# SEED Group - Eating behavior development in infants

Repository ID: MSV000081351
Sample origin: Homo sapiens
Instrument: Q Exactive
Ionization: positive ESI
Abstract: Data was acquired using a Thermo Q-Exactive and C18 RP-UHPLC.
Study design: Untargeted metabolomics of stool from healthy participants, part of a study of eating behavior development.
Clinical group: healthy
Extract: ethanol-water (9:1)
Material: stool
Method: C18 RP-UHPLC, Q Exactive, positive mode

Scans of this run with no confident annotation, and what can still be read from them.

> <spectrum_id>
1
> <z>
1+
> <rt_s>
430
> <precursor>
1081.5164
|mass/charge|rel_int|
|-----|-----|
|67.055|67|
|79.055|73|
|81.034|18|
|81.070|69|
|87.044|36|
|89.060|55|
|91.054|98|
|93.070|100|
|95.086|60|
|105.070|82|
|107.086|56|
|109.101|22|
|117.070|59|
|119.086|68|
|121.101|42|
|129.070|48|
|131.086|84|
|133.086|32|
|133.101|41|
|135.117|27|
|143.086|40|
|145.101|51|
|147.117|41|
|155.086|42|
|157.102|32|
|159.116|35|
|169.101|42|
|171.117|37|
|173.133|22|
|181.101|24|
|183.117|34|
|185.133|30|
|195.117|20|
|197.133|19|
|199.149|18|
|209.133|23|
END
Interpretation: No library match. No confident formula. Fragments with one fitting formula: 173.133 C13H17+, 171.117 C13H15+, 169.101 C13H13+, 159.116 C12H15+, 157.102 C12H13+, 155.086 C12H11+, 147.117 C11H15+, 145.101 C11H13+, 143.086 C11H11+, 135.117 C10H15+, 131.086 C10H11+, 129.070 C10H9+, 119.086 C9H11+, 117.070 C9H9+, 109.101 C8H13+, 107.086 C8H11+, 105.070 C8H9+, 95.086 C7H11+, 93.070 C7H9+, 91.054 C7H7+, 89.060 C4H9O2+, 87.044 C4H7O2+, 81.070 C6H9+, 81.034 C5H5O+, 79.055 C6H7+, 67.055 C5H7+.

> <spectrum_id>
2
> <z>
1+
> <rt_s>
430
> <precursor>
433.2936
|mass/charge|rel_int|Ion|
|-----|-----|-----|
|67.055|4|C5H7+|
|69.070|7|C5H9+|
|81.070|14|C6H9+|
|83.086|7|C6H11+|
|85.065|5|C5H9O+|
|89.060|18||
|93.070|5|C7H9+|
|95.086|12|C7H11+|
|97.101|4|C7H13+|
|105.070|4|C8H9+|
|107.086|5|C8H11+|
|109.101|7|C8H13+|
|119.086|5|C9H11+|
|121.101|7||
|123.117|5|C9H15+|
|133.086|10||
|135.117|4|C10H15+|
|137.133|4|C10H17+|
|149.096|6|C10H13O+|
|151.075|48|C9H11O2+|
|152.079|27||
|161.133|6|C12H17+|
|165.091|24|C10H13O2+|
|173.133|4|C13H17+|
|175.112|4|C12H15O+|
|177.091|11|C11H13O2+|
|179.143|4|C12H19O+|
|189.091|4|C12H13O2+|
|191.107|23|C12H15O2+|
|201.127|7|C14H17O+|
|203.107|7|C13H15O2+|
|205.123|10|C13H17O2+|
|215.164|6|C12H23O3+|
|219.138|40|C14H19O2+|
|231.138|6|C15H19O2+|
|433.293|100|C26H41O5+ (precursor)|
END
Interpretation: Best ion formula, uncertain: C26H41O5+.

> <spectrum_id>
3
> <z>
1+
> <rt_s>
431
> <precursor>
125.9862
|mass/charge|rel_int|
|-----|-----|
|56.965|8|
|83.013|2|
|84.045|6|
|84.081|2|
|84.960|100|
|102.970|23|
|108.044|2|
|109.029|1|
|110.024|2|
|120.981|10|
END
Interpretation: Reads as calcium adduct ion (CaC3H4NO2+).

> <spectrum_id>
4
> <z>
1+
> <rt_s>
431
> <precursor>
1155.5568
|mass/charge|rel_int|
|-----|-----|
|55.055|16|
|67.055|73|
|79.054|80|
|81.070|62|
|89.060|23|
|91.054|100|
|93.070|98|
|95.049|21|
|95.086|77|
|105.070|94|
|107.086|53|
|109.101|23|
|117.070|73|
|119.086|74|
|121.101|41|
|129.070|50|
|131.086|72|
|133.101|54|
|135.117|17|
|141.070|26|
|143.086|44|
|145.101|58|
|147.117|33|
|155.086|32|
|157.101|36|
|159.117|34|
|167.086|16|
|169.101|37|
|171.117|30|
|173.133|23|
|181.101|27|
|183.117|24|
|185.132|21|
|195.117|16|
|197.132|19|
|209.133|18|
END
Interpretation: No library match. No confident formula. Fragments with one fitting formula: 173.133 C13H17+, 171.117 C13H15+, 169.101 C13H13+, 159.117 C12H15+, 157.101 C12H13+, 155.086 C12H11+, 147.117 C11H15+, 145.101 C11H13+, 143.086 C11H11+, 141.070 C11H9+, 135.117 C10H15+, 131.086 C10H11+, 129.070 C10H9+, 119.086 C9H11+, 117.070 C9H9+, 109.101 C8H13+, 107.086 C8H11+, 105.070 C8H9+, 95.086 C7H11+, 93.070 C7H9+, 91.054 C7H7+, 89.060 C4H9O2+, 81.070 C6H9+, 79.054 C6H7+, 67.055 C5H7+, 55.055 C4H7+.

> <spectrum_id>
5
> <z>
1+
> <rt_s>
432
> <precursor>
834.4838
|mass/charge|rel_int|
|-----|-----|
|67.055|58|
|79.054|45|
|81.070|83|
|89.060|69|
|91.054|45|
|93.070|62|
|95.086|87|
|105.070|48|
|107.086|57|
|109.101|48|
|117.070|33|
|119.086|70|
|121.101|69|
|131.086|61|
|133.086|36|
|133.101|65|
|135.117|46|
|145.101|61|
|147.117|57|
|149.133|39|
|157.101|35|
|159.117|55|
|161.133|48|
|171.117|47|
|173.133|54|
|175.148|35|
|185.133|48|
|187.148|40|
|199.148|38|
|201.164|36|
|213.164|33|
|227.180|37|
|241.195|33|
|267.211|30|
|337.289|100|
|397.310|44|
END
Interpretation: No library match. No confident formula. Fragments with one fitting formula: 173.133 C13H17+, 171.117 C13H15+, 161.133 C12H17+, 159.117 C12H15+, 157.101 C12H13+, 149.133 C11H17+, 147.117 C11H15+, 145.101 C11H13+, 135.117 C10H15+, 131.086 C10H11+, 119.086 C9H11+, 117.070 C9H9+, 109.101 C8H13+, 107.086 C8H11+, 105.070 C8H9+, 95.086 C7H11+, 93.070 C7H9+, 91.054 C7H7+, 89.060 C4H9O2+, 81.070 C6H9+, 79.054 C6H7+, 67.055 C5H7+.

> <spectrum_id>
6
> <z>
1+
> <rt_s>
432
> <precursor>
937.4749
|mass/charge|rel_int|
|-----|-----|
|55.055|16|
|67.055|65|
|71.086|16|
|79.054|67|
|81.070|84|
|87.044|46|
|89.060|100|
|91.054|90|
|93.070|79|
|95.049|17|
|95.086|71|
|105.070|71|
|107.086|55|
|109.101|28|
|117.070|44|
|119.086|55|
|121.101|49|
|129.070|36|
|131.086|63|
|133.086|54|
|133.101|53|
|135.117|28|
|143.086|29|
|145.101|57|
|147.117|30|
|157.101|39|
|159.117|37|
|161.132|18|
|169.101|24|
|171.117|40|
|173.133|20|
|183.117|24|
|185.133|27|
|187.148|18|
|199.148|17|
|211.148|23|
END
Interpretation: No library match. No confident formula. Fragments with one fitting formula: 173.133 C13H17+, 171.117 C13H15+, 169.101 C13H13+, 161.132 C12H17+, 159.117 C12H15+, 157.101 C12H13+, 147.117 C11H15+, 145.101 C11H13+, 143.086 C11H11+, 135.117 C10H15+, 131.086 C10H11+, 129.070 C10H9+, 119.086 C9H11+, 117.070 C9H9+, 109.101 C8H13+, 107.086 C8H11+, 105.070 C8H9+, 95.086 C7H11+, 95.049 C6H7O+, 93.070 C7H9+, 91.054 C7H7+, 89.060 C4H9O2+, 87.044 C4H7O2+, 81.070 C6H9+, 79.054 C6H7+, 71.086 C5H11+, 67.055 C5H7+, 55.055 C4H7+.

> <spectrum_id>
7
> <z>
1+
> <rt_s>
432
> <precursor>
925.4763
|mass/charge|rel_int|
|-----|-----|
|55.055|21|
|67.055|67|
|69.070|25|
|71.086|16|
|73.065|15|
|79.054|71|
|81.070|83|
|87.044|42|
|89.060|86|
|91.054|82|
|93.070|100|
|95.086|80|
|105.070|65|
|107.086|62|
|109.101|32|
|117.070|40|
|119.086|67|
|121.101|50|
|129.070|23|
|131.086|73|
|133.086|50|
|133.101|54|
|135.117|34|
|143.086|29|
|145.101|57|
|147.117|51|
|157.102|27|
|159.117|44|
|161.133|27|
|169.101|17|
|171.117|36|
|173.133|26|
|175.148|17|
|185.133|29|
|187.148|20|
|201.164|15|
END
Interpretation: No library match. No confident formula. Fragments with one fitting formula: 173.133 C13H17+, 171.117 C13H15+, 169.101 C13H13+, 161.133 C12H17+, 159.117 C12H15+, 157.102 C12H13+, 147.117 C11H15+, 145.101 C11H13+, 143.086 C11H11+, 135.117 C10H15+, 131.086 C10H11+, 129.070 C10H9+, 119.086 C9H11+, 117.070 C9H9+, 109.101 C8H13+, 107.086 C8H11+, 105.070 C8H9+, 95.086 C7H11+, 93.070 C7H9+, 91.054 C7H7+, 89.060 C4H9O2+, 87.044 C4H7O2+, 81.070 C6H9+, 79.054 C6H7+, 73.065 C4H9O+, 71.086 C5H11+, 69.070 C5H9+, 67.055 C5H7+, 55.055 C4H7+.

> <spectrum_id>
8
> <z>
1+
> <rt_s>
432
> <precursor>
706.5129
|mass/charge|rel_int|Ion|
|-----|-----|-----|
|55.055|5|C4H7+|
|57.070|18|C4H9+|
|59.050|5|C3H7O+|
|67.055|7|C5H7+|
|69.070|4|C5H9+|
|71.049|5|C4H7O+|
|71.086|37|C5H11+|
|73.029|8|C3H5O2+|
|73.065|8|C4H9O+|
|79.054|6|C6H7+|
|81.070|9|C6H9+|
|85.101|22|C6H13+|
|87.044|42|C4H7O2+|
|89.060|100||
|91.054|8|C7H7+|
|93.070|9|C7H9+|
|95.086|8|C7H11+|
|105.070|6|C8H9+|
|107.085|6|C8H11+|
|109.101|5|C8H13+|
|117.091|4|C6H13O2+|
|119.086|6|C9H11+|
|121.065|17|C8H9O+|
|121.101|6||
|131.070|11|C6H11O3+|
|133.086|56||
|135.080|6|C9H11O+|
|147.081|10|C10H11O+|
|149.096|8|C10H13O+|
|163.112|4|C11H15O+|
|165.091|8|C10H13O2+|
|175.096|7|C8H15O4+|
|177.112|15||
|247.206|19|C17H27O+|
|291.231|22|C19H31O2+|
|447.348|8||
END
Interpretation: Tentatively CCCCCCCCCc1ccc(OCCOCCOCCOCCOCCOCCOCCOCCOCCOCCOCC)cc1 or a related isomer (C37H68O11, [M+NH4]+).
Candidates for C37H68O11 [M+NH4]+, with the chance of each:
- CCCCCCCCCc1ccc(OCCOCCOCCOCCOCCOCCOCCOCCOCCOCCOCC)cc1 (0.23)
- CCCCCCCCCCCc1ccc(OCCOCCOCCOCCOCCOCCOCCOCCOCCOCCO)cc1 (in silico) (0.04)
- not listed (0.73)
